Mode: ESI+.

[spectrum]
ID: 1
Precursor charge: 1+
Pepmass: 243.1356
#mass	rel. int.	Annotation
81.0699	9	C6H9+
101.9306	4
131.0856	6	C10H11+
133.1013	5	C10H13+
157.1016	7	C12H13+ loss of C2H7NaO2
173.1321	9	C13H17+ loss of CH3NaO2
183.1172	6	C14H15+ loss of H5NaO2
197.1325	24
201.1637	4
215.1789	5
243.1362	100	C14H20NaO2+ precursor
Call: Composition C14H20NaO2+; not identified further. This ion alone may not settle the call. (p = 0.98). It comes off at 366 s.

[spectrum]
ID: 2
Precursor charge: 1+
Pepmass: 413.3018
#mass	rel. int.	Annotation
95.0856	7	C7H11+
116.0344	20	C4H6NO3+
145.0608	100	C5H9N2O3+
395.2901	12	C22H39N2O4+ loss of H2O
413.2997	12	C22H41N2O5+ precursor
Call: Ion C22H41N2O5+, likely [M+H]+ of C22H40N2O5; structure open. Class: Carboxylic acids and derivatives. This scan alone may not settle the call. (p = 0.71). It comes off at 377 s.

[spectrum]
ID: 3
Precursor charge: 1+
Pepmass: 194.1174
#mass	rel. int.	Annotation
58.0656	17	C3H8N+
70.9420	5
71.9521	16
81.0699	5	C6H9+
93.0698	5	C7H9+
95.0854	3	C7H11+ loss of C4H5NO2
107.0853	3
111.9684	21
112.9667	2
112.9781	6
119.0855	2
129.9785	8
130.9887	8
135.0439	65	C8H7O2+ loss of C3H9N
135.1165	5	C10H15+ loss of CHNO2
148.9768	5
175.1484	4
194.1174	100	C11H16NO2+ precursor
Call: Ion C11H16NO2+, likely [M]+ of C11H16NO2; structure open. (p = 0.79). It comes off at 374 s.
Ranked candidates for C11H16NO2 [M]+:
(4-carboxyphenyl)methyl-trimethylazanium, C[N+](C)(C)Cc1ccc(C(=O)O)cc1 (48%)
(3-carboxyphenyl)methyl-trimethylazanium, C[N+](C)(C)Cc1cccc(C(=O)O)c1 (3%)
something else (49%)

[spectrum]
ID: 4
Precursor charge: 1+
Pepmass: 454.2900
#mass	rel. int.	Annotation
57.0704	10	C4H9+
62.0604	25	C2H8NO+
67.0547	4	C5H7+
71.0859	9	C5H11+
81.0702	8	C6H9+
83.0858	5	C6H11+
85.1014	7	C6H13+
95.0855	12	C7H11+
98.9841	6	H4O4P+
109.1012	6	C8H13+
155.0104	12	C3H8O5P+
282.2784	9	C18H36NO+
313.2730	100	C19H37O3+
314.2763	7
Call: Tentatively the lipid LPE 16:0 (C21H44NO7P, [M+H]+). (p = 0.66). It comes off at 371 s.

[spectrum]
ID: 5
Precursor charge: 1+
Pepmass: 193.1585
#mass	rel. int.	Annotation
58.0657	11
81.0701	15	C6H9+
93.0702	8	C7H9+
95.0856	22	C7H11+ loss of C6H10O
105.0699	16	C8H9+ loss of C5H12O
107.0856	11	C8H11+ loss of C5H10O
109.1017	8	C8H13+ loss of C5H8O
111.9685	13
119.0857	39	C9H11+ loss of C4H10O
121.1018	9	C9H13+ loss of C4H8O
129.9789	5
133.1012	31	C10H13+ loss of C3H8O
135.0442	37
135.1177	7	C10H15+ loss of C3H6O
147.1170	26	C11H15+ loss of C2H6O
175.1482	100	C13H19+ loss of H2O
176.1521	6
193.1585	36	C13H21O+ precursor
Call: Ion C13H21O+, likely [M+H]+ of C13H20O; structure open. (p = 0.79). It comes off at 368 s.

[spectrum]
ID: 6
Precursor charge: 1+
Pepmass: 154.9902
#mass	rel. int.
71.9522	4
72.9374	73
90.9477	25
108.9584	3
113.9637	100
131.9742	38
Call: Likely inorganic or metal-containing ion. (p = 0.80). It comes off at 363 s.

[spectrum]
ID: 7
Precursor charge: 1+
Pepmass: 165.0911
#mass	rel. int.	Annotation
67.0546	8	C5H7+ loss of C5H6O2
81.0701	9	C6H9+ loss of C4H4O2
83.9299	7
91.0544	13	C7H7+ loss of C3H6O2
95.0858	8	C7H11+ loss of C3H2O2
100.0243	13
105.0699	4
107.0492	7	C7H7O+ loss of C3H6O
107.0606	11
109.1013	11	C8H13+ loss of C2O2
115.9642	8
117.0700	6	C9H9+ loss of CH4O2
119.0856	51	C9H11+ loss of CH2O2
124.0872	13
125.0599	10	C7H9O2+ loss of C3H4
137.0597	76	C8H9O2+ loss of C2H4
137.0963	36	C9H13O+ loss of CO
142.9670	100
147.0805	37	C10H11O+ loss of H2O
147.1166	8
148.0867	13
165.0910	60	C10H13O2+ precursor
Call: Ion C10H13O2+, likely [M+H]+ of C10H12O2; structure open. (p = 0.81). It comes off at 366 s.
Ranked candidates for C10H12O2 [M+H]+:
Thymoquinone, CC1=CC(=O)C(C(C)C)=CC1=O (26%)
3-methyl-6-propan-2-ylcyclohexa-3,5-diene-1,2-dione, CC1=CC=C(C(C)C)C(=O)C1=O (9%)
2-methyl-6-propan-2-ylcyclohexa-2,5-diene-1,4-dione, CC1=CC(=O)C=C(C(C)C)C1=O (7%)
2-ethylidene-4-propan-2-ylcyclopent-4-ene-1,3-dione, CC=C1C(=O)C=C(C(C)C)C1=O (5%)
2,6-dimethyl-2,3-dihydro-1-benzofuran-4-ol, Cc1cc(O)c2c(c1)OC(C)C2 (4%)
something else (49%)

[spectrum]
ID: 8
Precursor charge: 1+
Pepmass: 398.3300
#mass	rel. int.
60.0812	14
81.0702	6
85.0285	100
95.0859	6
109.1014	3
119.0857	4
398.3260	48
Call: By mass alone: 95.0859 C7H11+, 85.0285 C4H5O2+, 81.0702 C6H9+, 60.0812 C3H10N+. It comes off at 377 s.

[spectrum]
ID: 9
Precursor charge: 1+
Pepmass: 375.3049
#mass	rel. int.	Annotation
60.8890	7
67.0547	9	C5H7+
81.0701	11	C6H9+
95.0856	17	C7H11+
107.0856	14	C8H11+
109.1014	12	C8H13+
119.0855	14	C9H11+
131.0855	8	C10H11+
145.1023	13
163.1480	10	C12H19+
183.1157	10
185.1323	10	C14H17+
187.1484	10	C14H19+
269.9153	9
279.2112	14	C21H27+ loss of C7H12
293.2264	59	C22H29+ loss of C6H10
305.2249	11
335.1876	8
375.3038	100	C28H39+ precursor
Call: Tentative composition C28H39+. This ion alone may not settle the call. (p = 0.81). It comes off at 368 s.

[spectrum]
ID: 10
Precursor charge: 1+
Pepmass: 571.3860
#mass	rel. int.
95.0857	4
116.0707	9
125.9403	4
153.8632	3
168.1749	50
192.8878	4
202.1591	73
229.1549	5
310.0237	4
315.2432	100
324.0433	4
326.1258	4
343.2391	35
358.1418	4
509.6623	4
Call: Ranked ion formulas (unconfirmed): C30H56N2O6P+ 0.11. By mass alone: 168.1749 C11H22N+, 116.0707 C5H10NO2+. It comes off at 365 s.

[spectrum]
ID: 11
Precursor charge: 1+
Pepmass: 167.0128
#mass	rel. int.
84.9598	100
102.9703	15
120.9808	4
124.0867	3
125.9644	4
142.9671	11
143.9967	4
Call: Likely inorganic or metal-containing ion. (p = 0.80). It comes off at 375 s.

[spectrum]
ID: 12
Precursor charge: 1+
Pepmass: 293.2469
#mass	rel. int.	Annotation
67.0547	50	C5H7+
69.0702	17	C5H9+
81.0701	87	C6H9+
83.0857	17	C6H11+
93.0700	21	C7H9+
95.0491	21	C6H7O+
95.0856	100	C7H11+
107.0856	23	C8H11+
109.1013	57	C8H13+
119.0857	15	C9H11+
121.1014	17	C9H13+
123.1166	33	C9H15+
133.1013	17	C10H13+
135.1168	16	C10H15+
147.1170	17	C11H15+
149.0965	15	C10H13O+
151.1119	36	C10H15O+
159.1166	17	C12H15+
173.1331	14
261.2209	16	C18H29O+ loss of CH4O
275.2010	16
293.2473	20	C19H33O2+ precursor
Call: Tentatively the lipid FA 18:3 methyl ester (C19H32O2, [M+H]+). (p = 0.83). It comes off at 374 s.

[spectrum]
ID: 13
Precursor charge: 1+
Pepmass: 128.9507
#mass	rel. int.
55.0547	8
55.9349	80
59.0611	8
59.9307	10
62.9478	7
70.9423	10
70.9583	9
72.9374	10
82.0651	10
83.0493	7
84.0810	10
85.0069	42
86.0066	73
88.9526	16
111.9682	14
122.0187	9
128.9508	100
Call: Likely inorganic or metal-containing ion. (p = 0.80). It comes off at 364 s.

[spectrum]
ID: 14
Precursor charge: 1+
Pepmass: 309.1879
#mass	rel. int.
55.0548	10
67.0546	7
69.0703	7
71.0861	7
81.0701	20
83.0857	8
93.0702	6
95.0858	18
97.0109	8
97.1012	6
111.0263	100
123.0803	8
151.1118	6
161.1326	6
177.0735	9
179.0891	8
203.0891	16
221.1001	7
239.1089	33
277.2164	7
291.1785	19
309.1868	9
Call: Precursor loses H2O to 291.1785. By mass alone: 161.1326 C12H17+, 151.1118 C10H15O+, 123.0803 C8H11O+, 97.1012 C7H13+, 95.0858 C7H11+, 93.0702 C7H9+, 83.0857 C6H11+, 81.0701 C6H9+, 71.0861 C5H11+, 69.0703 C5H9+, 67.0546 C5H7+, 55.0548 C4H7+. It comes off at 379 s.

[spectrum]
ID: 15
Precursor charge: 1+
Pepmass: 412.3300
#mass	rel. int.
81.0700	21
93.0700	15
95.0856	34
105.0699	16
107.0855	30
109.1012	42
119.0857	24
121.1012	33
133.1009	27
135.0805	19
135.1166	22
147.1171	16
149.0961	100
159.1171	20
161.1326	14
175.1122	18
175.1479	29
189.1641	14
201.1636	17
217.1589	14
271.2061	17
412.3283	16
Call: By mass alone: 161.1326 C12H17+, 159.1171 C12H15+, 149.0961 C10H13O+, 147.1171 C11H15+, 135.1166 C10H15+, 135.0805 C9H11O+, 133.1009 C10H13+, 121.1012 C9H13+, 119.0857 C9H11+, 109.1012 C8H13+, 107.0855 C8H11+, 105.0699 C8H9+, 95.0856 C7H11+, 93.0700 C7H9+, 81.0700 C6H9+. It comes off at 369 s.

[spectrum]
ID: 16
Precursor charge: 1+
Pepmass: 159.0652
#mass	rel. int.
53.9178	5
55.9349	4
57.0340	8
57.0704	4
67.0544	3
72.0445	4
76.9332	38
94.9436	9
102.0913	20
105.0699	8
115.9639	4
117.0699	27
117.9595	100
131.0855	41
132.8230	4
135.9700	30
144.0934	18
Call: Likely inorganic or metal-containing ion. This scan alone may not settle the call. (p = 0.78). It comes off at 377 s.

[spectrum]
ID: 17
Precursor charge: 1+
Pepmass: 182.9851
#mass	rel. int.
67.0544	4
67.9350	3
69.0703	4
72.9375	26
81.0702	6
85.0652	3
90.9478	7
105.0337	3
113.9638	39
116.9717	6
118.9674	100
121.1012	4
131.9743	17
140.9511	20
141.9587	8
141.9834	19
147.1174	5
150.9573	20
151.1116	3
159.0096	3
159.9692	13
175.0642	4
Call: Likely inorganic or metal-containing ion. (p = 0.80). It comes off at 374 s.

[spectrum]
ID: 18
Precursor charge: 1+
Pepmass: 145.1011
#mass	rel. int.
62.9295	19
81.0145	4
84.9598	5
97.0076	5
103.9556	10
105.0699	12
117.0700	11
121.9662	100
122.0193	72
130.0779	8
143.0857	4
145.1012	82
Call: Tentative composition C11H13+. Possibly formed in the source. Much of the strong signal is not assigned to this ion. It comes off at 381 s.

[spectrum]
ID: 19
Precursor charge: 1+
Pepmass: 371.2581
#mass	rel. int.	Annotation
81.0700	9	C6H9+
95.0857	8	C7H11+
109.1013	5	C8H13+
121.1011	18	C9H13+
133.1016	7	C10H13+
135.1170	19	C10H15+
145.1016	5	C11H13+
147.1167	6	C11H15+
149.0963	32	C10H13O+
157.1010	6	C12H13+
161.0957	5	C11H13O+
161.1340	4
163.1110	4	C11H15O+
175.1123	8	C12H15O+
175.1483	6	C13H19+
189.1269	6	C13H17O+
189.1624	6
235.1686	32	C15H23O2+
236.1734	5
335.2379	5	C24H31O+ loss of 2 H2O
353.2482	9	C24H33O2+ loss of H2O
371.2567	100	C24H35O3+ precursor
Call: [M+H]+ of C24H34O3, probably 3-oxochola-4,6-dien-24-oate, CC(CCC(=O)O)C1CCC2C3C=CC4=CC(=O)CCC4(C)C3CCC12C. Class: Steroids and steroid derivatives. (p = 0.85). It comes off at 376 s.
Ranked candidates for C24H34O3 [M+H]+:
3-oxochola-4,6-dien-24-oate, CC(CCC(=O)O)C1CCC2C3C=CC4=CC(=O)CCC4(C)C3CCC12C (85%)
something else (15%)

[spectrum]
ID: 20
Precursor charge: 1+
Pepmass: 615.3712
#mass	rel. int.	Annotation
115.0366	4	C3H8NaO3+
140.0687	3
277.0888	86	C9H18NaO8+
278.0926	4
523.3220	26
524.3265	3
615.3716	100	C30H56NaO11+ precursor
Call: Tentative composition C30H56NaO11+. (p = 0.50). It comes off at 359 s.

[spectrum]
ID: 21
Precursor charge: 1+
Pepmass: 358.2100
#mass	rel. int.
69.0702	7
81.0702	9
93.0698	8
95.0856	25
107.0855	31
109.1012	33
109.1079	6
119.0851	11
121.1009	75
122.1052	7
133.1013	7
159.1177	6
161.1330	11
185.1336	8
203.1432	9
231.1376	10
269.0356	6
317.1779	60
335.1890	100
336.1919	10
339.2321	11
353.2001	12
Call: By mass alone: 161.1330 C12H17+, 133.1013 C10H13+, 121.1009 C9H13+, 119.0851 C9H11+, 109.1012 C8H13+, 107.0855 C8H11+, 95.0856 C7H11+, 93.0698 C7H9+, 81.0702 C6H9+, 69.0702 C5H9+. It comes off at 380 s.

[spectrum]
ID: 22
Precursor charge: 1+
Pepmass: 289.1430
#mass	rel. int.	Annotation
69.0700	7	C5H9+
81.0702	9	C6H9+
90.9768	28
93.0699	14	C7H9+
95.0855	28	C7H11+
105.0698	10	C8H9+
107.0852	10	C8H11+
119.0856	9	C9H11+
121.1013	14	C9H13+
133.1005	8	C10H13+
135.1171	8	C10H15+
145.1018	7	C11H13+
147.1169	8	C11H15+
159.1168	11	C12H15+
161.1329	7	C12H17+
173.1327	8	C13H17+
233.0805	100	C13H13O4+ loss of C4H8
250.2139	7
253.1937	8
268.7347	6
271.2050	14
289.1440	60	C17H21O4+ precursor
Call: Ion C17H21O4+, likely [M+H]+ of C17H20O4; structure open. (p = 0.73). It comes off at 371 s.

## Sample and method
Sample origin: Mus musculus
MS platform: Q Exactive
Sample: strain: C57BL/6N; time: pre sleep deprivation; method: C18 reverse phase, positive mode, Q Exactive; treatment: MV; latitude and longitude as deposited: 42.06 N, 87.67 W; extract: methanol-water (1:1); material: stool; sleep: sleep deprivation
Data set: ONR Primary - Stool
